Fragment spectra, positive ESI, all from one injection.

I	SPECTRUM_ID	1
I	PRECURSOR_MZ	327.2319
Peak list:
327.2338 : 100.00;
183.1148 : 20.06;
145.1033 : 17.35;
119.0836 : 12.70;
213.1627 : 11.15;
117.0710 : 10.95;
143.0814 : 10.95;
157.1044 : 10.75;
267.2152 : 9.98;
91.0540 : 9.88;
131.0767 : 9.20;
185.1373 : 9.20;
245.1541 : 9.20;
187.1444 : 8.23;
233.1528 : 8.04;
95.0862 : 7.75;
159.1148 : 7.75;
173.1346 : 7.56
Low-mass fragments fit 95.0862 C7H11+, 91.0540 C7H7+. Observed at 5.9 min.

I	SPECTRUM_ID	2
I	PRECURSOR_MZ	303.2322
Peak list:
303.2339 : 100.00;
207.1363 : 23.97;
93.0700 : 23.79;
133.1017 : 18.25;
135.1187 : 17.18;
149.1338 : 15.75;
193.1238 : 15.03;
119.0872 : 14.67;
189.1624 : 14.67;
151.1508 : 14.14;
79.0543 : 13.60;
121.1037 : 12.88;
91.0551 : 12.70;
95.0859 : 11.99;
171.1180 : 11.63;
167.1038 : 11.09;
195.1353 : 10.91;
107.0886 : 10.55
Low-mass fragments fit 133.1017 C10H13+, 95.0859 C7H11+, 93.0700 C7H9+, 79.0543 C6H7+. Observed at 6.0 min.

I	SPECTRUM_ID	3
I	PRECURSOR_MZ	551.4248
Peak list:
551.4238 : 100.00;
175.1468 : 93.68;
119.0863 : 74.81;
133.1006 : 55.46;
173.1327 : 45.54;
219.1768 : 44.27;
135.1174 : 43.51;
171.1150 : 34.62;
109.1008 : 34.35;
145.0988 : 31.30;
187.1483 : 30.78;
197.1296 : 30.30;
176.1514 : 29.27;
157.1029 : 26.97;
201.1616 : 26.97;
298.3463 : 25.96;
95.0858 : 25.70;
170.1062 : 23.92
Composition C40H55O+; not identified further. Observed at 8.5 min.

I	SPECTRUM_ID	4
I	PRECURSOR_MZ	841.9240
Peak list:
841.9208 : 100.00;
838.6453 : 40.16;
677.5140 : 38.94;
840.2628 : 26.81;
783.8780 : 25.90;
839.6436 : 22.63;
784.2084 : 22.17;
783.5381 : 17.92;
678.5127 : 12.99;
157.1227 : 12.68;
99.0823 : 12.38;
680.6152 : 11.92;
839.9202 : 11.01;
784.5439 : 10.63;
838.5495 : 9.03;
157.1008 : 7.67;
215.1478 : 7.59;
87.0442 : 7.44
Low-mass fragments fit 157.1227 C9H17O2+, 157.1008 C12H13+, 87.0442 C4H7O2+. Observed at 9.8 min.

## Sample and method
Organism: Homo sapiens
Instrument: maXis
Study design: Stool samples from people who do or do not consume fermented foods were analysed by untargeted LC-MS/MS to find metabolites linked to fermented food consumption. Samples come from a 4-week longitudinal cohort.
Preparation in this study: Fecal extraction by standard SOP; Dionex UHPLC with Kinetex C18 column (50x2.1 mm), water/acetonitrile with 0.1% formic acid gradient, 13 min; Bruker maXis Impact HD qTOF, m/z 80-2000, data-dependent MS/MS.
Material: feces
Study: Danone fermentation study
Repository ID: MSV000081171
